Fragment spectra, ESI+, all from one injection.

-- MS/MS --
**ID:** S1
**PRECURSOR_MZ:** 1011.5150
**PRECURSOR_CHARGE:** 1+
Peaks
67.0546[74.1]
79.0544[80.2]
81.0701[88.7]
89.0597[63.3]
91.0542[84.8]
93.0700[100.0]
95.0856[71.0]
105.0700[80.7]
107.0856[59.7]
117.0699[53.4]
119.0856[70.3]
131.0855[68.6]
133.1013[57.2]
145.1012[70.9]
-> Ion formula probably C49H80NaO20+. This ion alone may not settle the call. Retention time: 435 s.
Peak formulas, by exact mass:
  145.1012 = C11H13+
  131.0855 = C10H11+
  119.0856 = C9H11+
  117.0699 = C9H9+
  107.0856 = C8H11+
  105.0700 = C8H9+
  95.0856 = C7H11+
  93.0700 = C7H9+
  91.0542 = C7H7+
  89.0597 = C4H9O2+
  81.0701 = C6H9+
  79.0544 = C6H7+
  67.0546 = C5H7+

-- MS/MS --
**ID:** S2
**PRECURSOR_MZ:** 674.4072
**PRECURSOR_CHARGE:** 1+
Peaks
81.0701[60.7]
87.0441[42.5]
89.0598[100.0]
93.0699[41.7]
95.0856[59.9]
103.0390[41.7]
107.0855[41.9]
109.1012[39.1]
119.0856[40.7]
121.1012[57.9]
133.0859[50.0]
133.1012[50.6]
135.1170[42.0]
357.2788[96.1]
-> By mass alone: 135.1170 C10H15+, 121.1012 C9H13+, 119.0856 C9H11+, 109.1012 C8H13+, 107.0855 C8H11+, 103.0390 C4H7O3+, 95.0856 C7H11+, 93.0699 C7H9+, 89.0598 C4H9O2+, 87.0441 C4H7O2+, 81.0701 C6H9+. Commonly read as 89.0598 (polyethylene glycol unit), though other structures fit. Formula candidates: C34H60NO12+ (100% of fragment height). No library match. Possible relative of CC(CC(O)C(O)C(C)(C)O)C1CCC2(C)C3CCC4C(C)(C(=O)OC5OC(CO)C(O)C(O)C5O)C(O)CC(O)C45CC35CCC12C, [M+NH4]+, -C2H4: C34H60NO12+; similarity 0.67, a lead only. Retention time: 433 s.

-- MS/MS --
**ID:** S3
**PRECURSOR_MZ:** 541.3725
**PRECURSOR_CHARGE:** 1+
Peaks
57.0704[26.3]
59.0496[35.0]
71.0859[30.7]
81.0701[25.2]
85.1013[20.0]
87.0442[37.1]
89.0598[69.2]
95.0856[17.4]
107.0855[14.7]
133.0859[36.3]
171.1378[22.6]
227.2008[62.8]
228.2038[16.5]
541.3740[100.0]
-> Ion formula probably C28H54NaO8+. The call may need more than this one scan. Retention time: 430 s.
Peak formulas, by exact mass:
  541.3740 = precursor
  227.2008 = C14H27O2+
  171.1378 = C10H19O2+
  107.0855 = C8H11+
  95.0856 = C7H11+
  87.0442 = C4H7O2+
  85.1013 = C6H13+
  81.0701 = C6H9+
  71.0859 = C5H11+
  59.0496 = C3H7O+
  57.0704 = C4H9+
Chance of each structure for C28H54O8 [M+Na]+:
  CCCCCCCCCCCCCCCCCC(=O)OCCOCCOCCOCCOCC(=O)O: 39%
  something else: 61%

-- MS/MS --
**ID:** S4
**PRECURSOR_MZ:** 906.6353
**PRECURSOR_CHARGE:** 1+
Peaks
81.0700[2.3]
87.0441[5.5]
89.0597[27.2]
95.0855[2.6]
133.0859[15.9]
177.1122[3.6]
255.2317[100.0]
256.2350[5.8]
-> [M+NH4]+ of C44H88O17; probably CCCCCCCCCCCCCC(=O)OCCOCCOCCOCCOCCOCCOCCOCCOCCOCCOCCOCCOCCOCCOCCO or a near isomer. Retention time: 431 s.
Peak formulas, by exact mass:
  255.2317 = C16H31O2+
  89.0597 = C4H9O2+
  87.0441 = C4H7O2+
Chance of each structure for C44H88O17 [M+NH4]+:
  CCCCCCCCCCCCCC(=O)OCCOCCOCCOCCOCCOCCOCCOCCOCCOCCOCCOCCOCCOCCOCCO: 76%
  something else: 24%

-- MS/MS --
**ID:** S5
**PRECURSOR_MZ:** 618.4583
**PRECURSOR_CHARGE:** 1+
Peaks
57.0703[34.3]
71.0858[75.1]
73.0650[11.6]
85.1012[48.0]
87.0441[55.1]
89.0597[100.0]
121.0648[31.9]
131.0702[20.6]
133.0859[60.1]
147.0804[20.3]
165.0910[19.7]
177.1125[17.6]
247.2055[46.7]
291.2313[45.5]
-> Ion formula probably C33H64NO9+. Retention time: 434 s.
Peak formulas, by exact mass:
  291.2313 = C19H31O2+
  247.2055 = C17H27O+
  165.0910 = C10H13O2+
  147.0804 = C10H11O+
  131.0702 = C6H11O3+
  121.0648 = C8H9O+
  87.0441 = C4H7O2+
  85.1012 = C6H13+
  73.0650 = C4H9O+
  71.0858 = C5H11+
  57.0703 = C4H9+

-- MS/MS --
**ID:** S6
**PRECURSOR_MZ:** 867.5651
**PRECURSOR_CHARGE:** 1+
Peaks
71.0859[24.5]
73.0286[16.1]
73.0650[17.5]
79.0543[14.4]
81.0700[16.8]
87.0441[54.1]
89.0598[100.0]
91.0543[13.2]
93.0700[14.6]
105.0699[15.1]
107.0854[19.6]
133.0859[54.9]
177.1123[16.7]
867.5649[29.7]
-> [M+Na]+ of C42H84O16; a weak lead is CCCCCCCCCCCCCC(=O)OCCOCCOCCOCCOCCOCCOCCOCCOCCOCCOCCOCCOCCOCCO or something close to it. This ion alone may not settle the call. Retention time: 432 s.
Peak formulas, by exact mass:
  867.5649 = precursor
  177.1123 = C8H17O4+
  107.0854 = C8H11+
  105.0699 = C8H9+
  93.0700 = C7H9+
  91.0543 = C7H7+
  89.0598 = C4H9O2+
  87.0441 = C4H7O2+
  81.0700 = C6H9+
  79.0543 = C6H7+
  73.0650 = C4H9O+
  73.0286 = C3H5O2+
  71.0859 = C5H11+

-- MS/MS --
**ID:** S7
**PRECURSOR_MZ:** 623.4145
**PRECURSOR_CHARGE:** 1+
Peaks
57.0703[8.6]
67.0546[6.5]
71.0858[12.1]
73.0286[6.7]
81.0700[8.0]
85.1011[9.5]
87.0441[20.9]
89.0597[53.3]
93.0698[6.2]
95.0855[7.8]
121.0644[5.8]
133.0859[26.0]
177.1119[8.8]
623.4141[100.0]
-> Formula candidates: C35H59O9+ (97% of fragment height). The first would be C35H58O9 as [M+H]+. Assuming C35H59O9+: peaks explained: 121.0644 C8H9O+, 95.0855 C7H11+, 93.0698 C7H9+, 87.0441 C4H7O2+, 85.1011 C6H13+, 81.0700 C6H9+, 73.0286 C3H5O2+, 71.0858 C5H11+, 67.0546 C5H7+, 57.0703 C4H9+. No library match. Retention time: 433 s.

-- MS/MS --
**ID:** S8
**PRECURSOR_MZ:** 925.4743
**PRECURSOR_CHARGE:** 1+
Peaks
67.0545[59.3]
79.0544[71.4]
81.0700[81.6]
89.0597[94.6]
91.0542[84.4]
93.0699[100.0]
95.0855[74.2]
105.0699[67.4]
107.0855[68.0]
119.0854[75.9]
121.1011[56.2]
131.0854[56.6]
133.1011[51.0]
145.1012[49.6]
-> By mass alone: 145.1012 C11H13+, 131.0854 C10H11+, 121.1011 C9H13+, 119.0854 C9H11+, 107.0855 C8H11+, 105.0699 C8H9+, 95.0855 C7H11+, 93.0699 C7H9+, 91.0542 C7H7+, 89.0597 C4H9O2+, 81.0700 C6H9+, 79.0544 C6H7+, 67.0545 C5H7+. Commonly read as 91.0542 (benzyl or tropylium), 89.0597 (polyethylene glycol unit), though other structures fit. Formula: undetermined. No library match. Retention time: 432 s.

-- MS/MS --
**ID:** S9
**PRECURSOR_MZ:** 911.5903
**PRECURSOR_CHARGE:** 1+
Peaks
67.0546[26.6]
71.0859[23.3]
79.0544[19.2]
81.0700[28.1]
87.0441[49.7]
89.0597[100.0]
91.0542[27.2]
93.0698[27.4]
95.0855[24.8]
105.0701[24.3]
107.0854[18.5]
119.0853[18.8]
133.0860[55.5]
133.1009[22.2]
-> [M+Na]+ of C44H88O17; probably CCCCCCCCCCCCCC(=O)OCCOCCOCCOCCOCCOCCOCCOCCOCCOCCOCCOCCOCCOCCOCCO or a near isomer. This ion alone may not settle the call. Retention time: 431 s.
Peak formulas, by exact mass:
  119.0853 = C9H11+
  107.0854 = C8H11+
  105.0701 = C8H9+
  95.0855 = C7H11+
  93.0698 = C7H9+
  91.0542 = C7H7+
  89.0597 = C4H9O2+
  87.0441 = C4H7O2+
  81.0700 = C6H9+
  79.0544 = C6H7+
  71.0859 = C5H11+
  67.0546 = C5H7+

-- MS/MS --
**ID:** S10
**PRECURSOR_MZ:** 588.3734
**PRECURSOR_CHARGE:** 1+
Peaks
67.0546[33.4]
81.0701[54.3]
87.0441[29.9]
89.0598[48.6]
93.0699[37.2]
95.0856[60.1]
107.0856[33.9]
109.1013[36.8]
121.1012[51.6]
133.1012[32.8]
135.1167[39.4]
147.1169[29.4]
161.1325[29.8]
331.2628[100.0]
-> Formula candidates: C30H54NO10+ (100% of fragment height). Assuming C30H54NO10+: fragment formulas: 331.2628 C22H35O2+, 161.1325 C12H17+, 147.1169 C11H15+, 135.1167 C10H15+, 121.1012 C9H13+, 109.1013 C8H13+, 107.0856 C8H11+, 95.0856 C7H11+, 93.0699 C7H9+, 89.0598 C4H9O2+, 87.0441 C4H7O2+, 81.0701 C6H9+, 67.0546 C5H7+. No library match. Retention time: 435 s.

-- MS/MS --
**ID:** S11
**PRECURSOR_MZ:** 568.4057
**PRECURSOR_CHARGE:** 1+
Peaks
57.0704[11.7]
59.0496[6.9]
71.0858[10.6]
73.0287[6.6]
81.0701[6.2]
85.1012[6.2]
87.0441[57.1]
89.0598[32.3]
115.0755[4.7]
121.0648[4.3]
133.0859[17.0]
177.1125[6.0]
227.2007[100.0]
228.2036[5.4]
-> [M+NH4]+ of C28H54O10; a weak lead is CCCCCCCCCCCC(=O)OCCOCCOCCOCCOCCOCCOCCC(=O)OC or something close to it. Retention time: 433 s.
Peak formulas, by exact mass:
  227.2007 = C14H27O2+
  177.1125 = C8H17O4+
  121.0648 = C8H9O+
  115.0755 = C6H11O2+
  89.0598 = C4H9O2+
  87.0441 = C4H7O2+
  85.1012 = C6H13+
  81.0701 = C6H9+
  73.0287 = C3H5O2+
  71.0858 = C5H11+
  59.0496 = C3H7O+
  57.0704 = C4H9+
Chance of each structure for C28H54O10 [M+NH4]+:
  CCCCCCCCCCCC(=O)OCCOCCOCCOCCOCCOCCOCCC(=O)OC: 41%
  CCCCCCCCCCCC(=O)OCCOCCOCCOCCOCCOCCOCCOC(C)=O: 26%
  something else: 33%

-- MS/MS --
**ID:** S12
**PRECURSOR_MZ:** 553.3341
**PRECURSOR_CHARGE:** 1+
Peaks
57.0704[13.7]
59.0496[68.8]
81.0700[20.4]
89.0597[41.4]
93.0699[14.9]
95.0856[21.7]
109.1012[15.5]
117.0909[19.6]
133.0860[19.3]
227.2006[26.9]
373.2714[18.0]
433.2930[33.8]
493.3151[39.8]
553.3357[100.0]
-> Ion C28H50NaO9+, likely [M+Na]+ of C28H50O9; structure open. Retention time: 434 s.
Peak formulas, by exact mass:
  553.3357 = precursor
  373.2714 = C22H38NaO3+
  227.2006 = C14H27O2+
  117.0909 = C6H13O2+
  109.1012 = C8H13+
  95.0856 = C7H11+
  93.0699 = C7H9+
  89.0597 = C4H9O2+
  81.0700 = C6H9+
  59.0496 = C3H7O+
  57.0704 = C4H9+

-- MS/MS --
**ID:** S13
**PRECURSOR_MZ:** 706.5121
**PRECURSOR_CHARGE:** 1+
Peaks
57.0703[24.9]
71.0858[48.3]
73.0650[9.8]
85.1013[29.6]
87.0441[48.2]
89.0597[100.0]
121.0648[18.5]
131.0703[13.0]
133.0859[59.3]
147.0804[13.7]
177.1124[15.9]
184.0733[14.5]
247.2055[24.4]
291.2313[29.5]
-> [M+NH4]+ of C37H68O11; a weak lead is CCCCCCCCCc1ccc(OCCOCCOCCOCCOCCOCCOCCOCCOCCOCCOCC)cc1 or something close to it. Retention time: 430 s.
Peak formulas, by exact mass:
  291.2313 = C19H31O2+
  247.2055 = C17H27O+
  184.0733 = C9H12O4+•
  147.0804 = C10H11O+
  131.0703 = C6H11O3+
  121.0648 = C8H9O+
  87.0441 = C4H7O2+
  85.1013 = C6H13+
  73.0650 = C4H9O+
  71.0858 = C5H11+
  57.0703 = C4H9+
Chance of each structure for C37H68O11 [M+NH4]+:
  CCCCCCCCCc1ccc(OCCOCCOCCOCCOCCOCCOCCOCCOCCOCCOCC)cc1: 23%
  CCCCCCCCCCCc1ccc(OCCOCCOCCOCCOCCOCCOCCOCCOCCOCCO)cc1 (in silico): 4%
  something else: 73%

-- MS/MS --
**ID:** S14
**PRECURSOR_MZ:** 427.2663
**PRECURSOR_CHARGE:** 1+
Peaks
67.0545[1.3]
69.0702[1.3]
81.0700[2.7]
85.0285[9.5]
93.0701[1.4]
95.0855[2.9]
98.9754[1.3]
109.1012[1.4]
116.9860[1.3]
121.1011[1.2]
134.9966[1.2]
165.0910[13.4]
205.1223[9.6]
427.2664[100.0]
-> By mass alone: 121.1011 C9H13+, 109.1012 C8H13+, 95.0855 C7H11+, 93.0701 C7H9+, 85.0285 C4H5O2+, 81.0700 C6H9+, 69.0702 C5H9+, 67.0545 C5H7+. Formula candidates: C21H40NaO7+ (82% of fragment height). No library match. Retention time: 434 s.

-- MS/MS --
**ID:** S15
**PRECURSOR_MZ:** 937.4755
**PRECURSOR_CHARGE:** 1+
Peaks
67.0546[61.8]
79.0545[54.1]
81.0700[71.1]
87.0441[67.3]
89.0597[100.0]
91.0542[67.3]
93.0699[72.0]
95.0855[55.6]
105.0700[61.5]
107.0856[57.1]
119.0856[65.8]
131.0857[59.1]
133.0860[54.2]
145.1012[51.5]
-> By mass alone: 145.1012 C11H13+, 131.0857 C10H11+, 119.0856 C9H11+, 107.0856 C8H11+, 105.0700 C8H9+, 95.0855 C7H11+, 93.0699 C7H9+, 91.0542 C7H7+, 89.0597 C4H9O2+, 87.0441 C4H7O2+, 81.0700 C6H9+, 79.0545 C6H7+, 67.0546 C5H7+. Commonly read as 91.0542 (benzyl or tropylium), 89.0597 (polyethylene glycol unit), though other structures fit. Formula: undetermined. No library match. Retention time: 432 s.

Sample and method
Species: Homo sapiens
Mass spectrometer: Q Exactive
Study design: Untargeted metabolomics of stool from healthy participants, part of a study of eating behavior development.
Extract: ethanol-water (9:1)
Method: C18 RP-UHPLC, Q Exactive, positive mode
Material: stool
Clinical group: healthy
Study: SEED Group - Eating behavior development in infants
Keywords: Metabolomics
Accession: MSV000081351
